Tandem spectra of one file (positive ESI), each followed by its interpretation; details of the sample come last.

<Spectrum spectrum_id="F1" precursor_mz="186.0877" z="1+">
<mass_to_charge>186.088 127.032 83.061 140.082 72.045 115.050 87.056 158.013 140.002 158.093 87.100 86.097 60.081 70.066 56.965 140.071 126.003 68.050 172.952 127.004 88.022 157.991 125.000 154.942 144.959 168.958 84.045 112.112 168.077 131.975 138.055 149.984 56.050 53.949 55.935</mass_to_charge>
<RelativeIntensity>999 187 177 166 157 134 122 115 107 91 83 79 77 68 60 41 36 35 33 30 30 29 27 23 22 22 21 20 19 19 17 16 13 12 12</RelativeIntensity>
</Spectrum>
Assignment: Ion formula C7H12N3O3+; adduct and structure open. Possibly formed in the source. Elutes at 0.4 min.
Peak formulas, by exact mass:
- 56.050 C3H6N+
- 60.081 C3H10N+
- 68.050 C4H6N+
- 70.066 C4H8N+
- 72.045 C3H6NO+
- 83.061 C4H7N2+
- 84.045 C4H6NO+
- 86.097 C5H12N+ (loss of C2N2O3)
- 87.056 C3H7N2O+ (loss of C4H5NO2)
- 115.050 C4H7N2O2+ (loss of C3H5NO)
- 140.082 C6H10N3O+ (loss of CH2O2)
- 158.093 C6H12N3O2+ (loss of CO)
- 168.077 C7H10N3O2+ (loss of H2O)
- 186.088 precursor

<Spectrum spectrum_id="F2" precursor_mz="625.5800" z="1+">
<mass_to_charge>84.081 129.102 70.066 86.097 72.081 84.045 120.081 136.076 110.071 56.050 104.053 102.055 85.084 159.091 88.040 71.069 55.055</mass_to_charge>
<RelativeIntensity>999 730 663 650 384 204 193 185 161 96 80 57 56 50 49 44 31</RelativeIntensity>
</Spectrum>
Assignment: Low-mass fragments fit 136.076 C8H10NO+, 129.102 C6H13N2O+, 120.081 C8H10N+, 102.055 C4H8NO2+, 86.097 C5H12N+, 84.081 C5H10N+, 84.045 C4H6NO+, 72.081 C4H10N+, 70.066 C4H8N+, 56.050 C3H6N+. Possible markers: 136.076 (tyrosine immonium), 120.081 (phenylalanine immonium), 86.097 (leucine or isoleucine immonium). Candidate ion formulas, none certain: C38H78N2O2P+ (score 0.89, explains 81%). If right, neutral C38H77N2O2P, [M+H]+. Elutes at 3.6 min.

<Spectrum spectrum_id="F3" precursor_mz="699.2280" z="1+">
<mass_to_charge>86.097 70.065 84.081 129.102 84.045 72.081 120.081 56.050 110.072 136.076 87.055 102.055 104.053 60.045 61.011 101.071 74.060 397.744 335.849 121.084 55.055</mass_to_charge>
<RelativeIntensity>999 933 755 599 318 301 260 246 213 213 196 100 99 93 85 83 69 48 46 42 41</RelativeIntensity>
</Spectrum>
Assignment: Low-mass fragments fit 136.076 C8H10NO+, 129.102 C6H13N2O+, 120.081 C8H10N+, 110.072 C5H8N3+, 102.055 C4H8NO2+, 101.071 C4H9N2O+, 87.055 C3H7N2O+, 86.097 C5H12N+, 84.081 C5H10N+, 84.045 C4H6NO+, 74.060 C3H8NO+, 72.081 C4H10N+, 70.065 C4H8N+, 60.045 C2H6NO+, 56.050 C3H6N+. Possible markers: 136.076 (tyrosine immonium), 120.081 (phenylalanine immonium), 110.072 (histidine immonium). Elutes at 3.9 min.

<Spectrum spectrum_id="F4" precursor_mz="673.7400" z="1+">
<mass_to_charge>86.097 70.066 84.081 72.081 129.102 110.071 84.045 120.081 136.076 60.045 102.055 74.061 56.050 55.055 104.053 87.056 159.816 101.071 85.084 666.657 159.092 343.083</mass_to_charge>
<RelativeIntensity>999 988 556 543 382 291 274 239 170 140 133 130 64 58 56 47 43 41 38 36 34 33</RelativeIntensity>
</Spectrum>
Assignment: Low-mass fragments fit 136.076 C8H10NO+, 129.102 C6H13N2O+, 120.081 C8H10N+, 110.071 C5H8N3+, 102.055 C4H8NO2+, 86.097 C5H12N+, 84.081 C5H10N+, 84.045 C4H6NO+, 74.061 C3H8NO+, 72.081 C4H10N+, 70.066 C4H8N+, 60.045 C2H6NO+, 56.050 C3H6N+, 55.055 C4H7+. Possible markers: 136.076 (tyrosine immonium), 120.081 (phenylalanine immonium), 110.071 (histidine immonium). Elutes at 4.0 min.

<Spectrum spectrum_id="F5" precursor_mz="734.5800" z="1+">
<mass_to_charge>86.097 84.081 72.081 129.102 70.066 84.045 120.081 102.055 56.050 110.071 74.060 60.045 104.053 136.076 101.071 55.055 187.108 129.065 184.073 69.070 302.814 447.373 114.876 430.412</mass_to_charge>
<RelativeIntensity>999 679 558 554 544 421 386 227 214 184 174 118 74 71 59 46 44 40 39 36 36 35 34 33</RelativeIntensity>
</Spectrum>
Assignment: Low-mass fragments fit 136.076 C8H10NO+, 129.102 C6H13N2O+, 120.081 C8H10N+, 110.071 C5H8N3+, 102.055 C4H8NO2+, 101.071 C4H9N2O+, 86.097 C5H12N+, 84.081 C5H10N+, 84.045 C4H6NO+, 74.060 C3H8NO+, 72.081 C4H10N+, 70.066 C4H8N+, 60.045 C2H6NO+, 56.050 C3H6N+. Possible markers: 120.081 (phenylalanine immonium), 110.071 (histidine immonium), 84.081 (lysine or pipecolate immonium). Elutes at 4.2 min.

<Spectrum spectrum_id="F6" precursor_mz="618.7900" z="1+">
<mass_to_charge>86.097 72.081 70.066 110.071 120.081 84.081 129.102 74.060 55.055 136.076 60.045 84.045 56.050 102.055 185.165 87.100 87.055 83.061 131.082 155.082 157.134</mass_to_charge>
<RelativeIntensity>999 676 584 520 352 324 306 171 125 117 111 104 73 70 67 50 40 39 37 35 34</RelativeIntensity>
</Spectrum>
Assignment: Low-mass fragments fit 136.076 C8H10NO+, 129.102 C6H13N2O+, 120.081 C8H10N+, 110.071 C5H8N3+, 102.055 C4H8NO2+, 86.097 C5H12N+, 84.081 C5H10N+, 84.045 C4H6NO+, 74.060 C3H8NO+, 72.081 C4H10N+, 70.066 C4H8N+, 60.045 C2H6NO+, 56.050 C3H6N+, 55.055 C4H7+. Possible markers: 120.081 (phenylalanine immonium), 110.071 (histidine immonium), 86.097 (leucine or isoleucine immonium). Elutes at 4.4 min.

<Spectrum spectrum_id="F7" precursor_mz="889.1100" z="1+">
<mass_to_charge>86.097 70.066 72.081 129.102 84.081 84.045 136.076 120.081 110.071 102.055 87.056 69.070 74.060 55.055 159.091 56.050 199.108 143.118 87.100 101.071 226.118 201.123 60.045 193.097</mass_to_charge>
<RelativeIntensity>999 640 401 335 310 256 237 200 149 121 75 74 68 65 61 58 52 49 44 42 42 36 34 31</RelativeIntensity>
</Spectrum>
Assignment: Low-mass fragments fit 159.091 C10H11N2+, 136.076 C8H10NO+, 129.102 C6H13N2O+, 120.081 C8H10N+, 110.071 C5H8N3+, 102.055 C4H8NO2+, 87.056 C3H7N2O+, 86.097 C5H12N+, 84.081 C5H10N+, 84.045 C4H6NO+, 74.060 C3H8NO+, 72.081 C4H10N+, 70.066 C4H8N+, 69.070 C5H9+, 56.050 C3H6N+, 55.055 C4H7+. Possible markers: 136.076 (tyrosine immonium), 120.081 (phenylalanine immonium), 86.097 (leucine or isoleucine immonium). Elutes at 4.5 min.

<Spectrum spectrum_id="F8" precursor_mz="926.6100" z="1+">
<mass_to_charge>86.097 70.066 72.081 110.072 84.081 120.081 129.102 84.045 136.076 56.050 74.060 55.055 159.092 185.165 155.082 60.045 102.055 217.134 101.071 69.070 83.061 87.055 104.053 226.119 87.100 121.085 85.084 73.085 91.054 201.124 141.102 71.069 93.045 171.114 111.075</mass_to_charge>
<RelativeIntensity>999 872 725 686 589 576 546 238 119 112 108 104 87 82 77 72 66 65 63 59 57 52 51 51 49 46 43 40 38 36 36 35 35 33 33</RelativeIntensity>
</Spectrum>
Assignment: Low-mass fragments fit 159.092 C10H11N2+, 155.082 C7H11N2O2+, 136.076 C8H10NO+, 129.102 C6H13N2O+, 120.081 C8H10N+, 110.072 C5H8N3+, 102.055 C4H8NO2+, 101.071 C4H9N2O+, 87.055 C3H7N2O+, 86.097 C5H12N+, 84.081 C5H10N+, 84.045 C4H6NO+, 83.061 C4H7N2+, 74.060 C3H8NO+, 72.081 C4H10N+, 70.066 C4H8N+, 69.070 C5H9+, 60.045 C2H6NO+, 56.050 C3H6N+, 55.055 C4H7+. Possible markers: 120.081 (phenylalanine immonium), 110.072 (histidine immonium), 86.097 (leucine or isoleucine immonium). Elutes at 4.5 min.

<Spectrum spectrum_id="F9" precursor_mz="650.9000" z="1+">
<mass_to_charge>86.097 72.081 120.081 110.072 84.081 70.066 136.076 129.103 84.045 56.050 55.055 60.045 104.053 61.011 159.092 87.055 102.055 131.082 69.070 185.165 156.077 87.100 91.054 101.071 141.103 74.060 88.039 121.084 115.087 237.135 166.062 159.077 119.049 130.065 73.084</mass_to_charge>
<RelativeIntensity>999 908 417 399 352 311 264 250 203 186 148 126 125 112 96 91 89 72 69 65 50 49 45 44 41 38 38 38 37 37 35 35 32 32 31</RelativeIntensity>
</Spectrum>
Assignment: Low-mass fragments fit 159.092 C10H11N2+, 136.076 C8H10NO+, 131.082 C5H11N2O2+, 129.103 C6H13N2O+, 120.081 C8H10N+, 110.072 C5H8N3+, 102.055 C4H8NO2+, 87.055 C3H7N2O+, 86.097 C5H12N+, 84.081 C5H10N+, 84.045 C4H6NO+, 72.081 C4H10N+, 70.066 C4H8N+, 69.070 C5H9+, 60.045 C2H6NO+, 56.050 C3H6N+, 55.055 C4H7+. Possible markers: 136.076 (tyrosine immonium), 120.081 (phenylalanine immonium), 110.072 (histidine immonium). Elutes at 4.6 min.

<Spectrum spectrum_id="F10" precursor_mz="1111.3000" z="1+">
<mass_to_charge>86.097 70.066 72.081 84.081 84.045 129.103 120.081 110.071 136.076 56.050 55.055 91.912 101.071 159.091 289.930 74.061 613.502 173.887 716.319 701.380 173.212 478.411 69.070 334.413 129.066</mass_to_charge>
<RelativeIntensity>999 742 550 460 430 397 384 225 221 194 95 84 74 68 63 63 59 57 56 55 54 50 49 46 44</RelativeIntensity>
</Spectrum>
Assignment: Low-mass fragments fit 136.076 C8H10NO+, 129.103 C6H13N2O+, 120.081 C8H10N+, 110.071 C5H8N3+, 101.071 C4H9N2O+, 86.097 C5H12N+, 84.081 C5H10N+, 84.045 C4H6NO+, 74.061 C3H8NO+, 72.081 C4H10N+, 70.066 C4H8N+, 56.050 C3H6N+, 55.055 C4H7+. Possible markers: 136.076 (tyrosine immonium), 120.081 (phenylalanine immonium), 110.071 (histidine immonium). Elutes at 4.7 min.

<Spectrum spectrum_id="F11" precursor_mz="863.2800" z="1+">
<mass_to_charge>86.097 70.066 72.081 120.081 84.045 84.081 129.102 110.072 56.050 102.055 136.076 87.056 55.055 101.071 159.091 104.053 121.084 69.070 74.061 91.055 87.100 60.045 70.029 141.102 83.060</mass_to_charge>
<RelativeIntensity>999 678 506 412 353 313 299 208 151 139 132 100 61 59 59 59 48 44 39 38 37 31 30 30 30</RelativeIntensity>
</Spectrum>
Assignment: Low-mass fragments fit 159.091 C10H11N2+, 136.076 C8H10NO+, 129.102 C6H13N2O+, 120.081 C8H10N+, 110.072 C5H8N3+, 102.055 C4H8NO2+, 101.071 C4H9N2O+, 87.056 C3H7N2O+, 86.097 C5H12N+, 84.081 C5H10N+, 84.045 C4H6NO+, 72.081 C4H10N+, 70.066 C4H8N+, 56.050 C3H6N+, 55.055 C4H7+. Possible markers: 120.081 (phenylalanine immonium), 110.072 (histidine immonium), 86.097 (leucine or isoleucine immonium). Elutes at 5.0 min.

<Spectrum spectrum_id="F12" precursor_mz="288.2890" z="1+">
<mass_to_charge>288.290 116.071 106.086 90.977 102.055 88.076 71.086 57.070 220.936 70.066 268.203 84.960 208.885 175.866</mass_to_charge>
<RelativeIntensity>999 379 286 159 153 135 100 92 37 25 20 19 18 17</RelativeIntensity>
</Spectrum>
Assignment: Ion formula C17H38NO2+; adduct and structure open. Elutes at 5.1 min.

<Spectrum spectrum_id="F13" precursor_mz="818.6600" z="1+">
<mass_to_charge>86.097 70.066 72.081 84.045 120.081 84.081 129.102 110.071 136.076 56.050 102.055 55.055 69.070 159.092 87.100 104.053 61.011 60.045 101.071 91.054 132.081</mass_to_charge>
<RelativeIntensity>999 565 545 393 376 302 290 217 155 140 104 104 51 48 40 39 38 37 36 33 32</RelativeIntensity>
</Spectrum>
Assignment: Low-mass fragments fit 136.076 C8H10NO+, 129.102 C6H13N2O+, 120.081 C8H10N+, 110.071 C5H8N3+, 102.055 C4H8NO2+, 86.097 C5H12N+, 84.081 C5H10N+, 84.045 C4H6NO+, 72.081 C4H10N+, 70.066 C4H8N+, 69.070 C5H9+, 56.050 C3H6N+, 55.055 C4H7+. Possible markers: 136.076 (tyrosine immonium), 120.081 (phenylalanine immonium), 110.071 (histidine immonium). Elutes at 5.3 min.

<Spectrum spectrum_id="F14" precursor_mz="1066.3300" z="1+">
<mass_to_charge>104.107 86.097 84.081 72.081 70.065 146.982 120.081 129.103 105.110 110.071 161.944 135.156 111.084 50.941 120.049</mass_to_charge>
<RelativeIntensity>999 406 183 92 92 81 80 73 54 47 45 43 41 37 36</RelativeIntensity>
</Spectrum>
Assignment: Low-mass fragments fit 129.103 C6H13N2O+, 120.081 C8H10N+, 104.107 C5H14NO+, 86.097 C5H12N+, 84.081 C5H10N+, 72.081 C4H10N+, 70.065 C4H8N+. Possible markers: 104.107 (choline), 86.097 (leucine or isoleucine immonium), 84.081 (lysine or pipecolate immonium). Elutes at 6.4 min.

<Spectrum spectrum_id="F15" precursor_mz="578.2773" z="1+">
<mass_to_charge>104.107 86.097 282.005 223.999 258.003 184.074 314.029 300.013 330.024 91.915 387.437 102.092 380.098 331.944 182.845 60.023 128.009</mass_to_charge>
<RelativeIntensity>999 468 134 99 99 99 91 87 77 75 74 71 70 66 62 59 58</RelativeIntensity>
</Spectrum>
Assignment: Low-mass fragments fit 104.107 C5H14NO+, 102.092 C5H12NO+, 86.097 C5H12N+. Possible markers: 104.107 (choline). Elutes at 6.4 min.

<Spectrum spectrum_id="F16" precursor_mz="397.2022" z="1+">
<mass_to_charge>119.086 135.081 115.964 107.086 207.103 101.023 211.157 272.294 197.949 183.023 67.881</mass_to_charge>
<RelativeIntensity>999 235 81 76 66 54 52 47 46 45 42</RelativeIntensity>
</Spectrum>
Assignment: Likely formula C24H28O5 ([M+H]+, ion C24H29O5+). Elutes at 6.8 min.
Peak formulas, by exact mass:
- 101.023 C4H5O3+
- 107.086 C8H11+
- 119.086 C9H11+
- 135.081 C9H11O+
- 207.103 C12H15O3+

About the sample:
Organism: Mus musculus
MS platform: Q Exactive
Preparation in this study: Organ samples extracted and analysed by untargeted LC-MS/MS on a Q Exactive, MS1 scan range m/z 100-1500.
Material: brain
Sex: female
Study: ABX 3D Mouse Plates 22-28
